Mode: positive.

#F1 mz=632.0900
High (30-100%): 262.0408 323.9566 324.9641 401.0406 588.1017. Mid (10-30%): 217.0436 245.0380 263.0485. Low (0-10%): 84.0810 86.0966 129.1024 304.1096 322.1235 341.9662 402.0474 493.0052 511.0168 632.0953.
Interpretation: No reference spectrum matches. No formula scored well. Losses from the precursor: CO2 to 588.1017. Fragments with one fitting formula: 86.0966 C5H12N+, 84.0810 C5H10N+. RT = 3.4 min

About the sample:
Source given for the study: environmental samples
MS platform: Q Exactive
Preparation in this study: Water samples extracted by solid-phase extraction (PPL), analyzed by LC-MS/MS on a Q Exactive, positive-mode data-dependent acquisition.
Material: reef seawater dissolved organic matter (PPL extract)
Extract: solid-phase extraction (PPL)
Setting: coral reef, Moorea
Title: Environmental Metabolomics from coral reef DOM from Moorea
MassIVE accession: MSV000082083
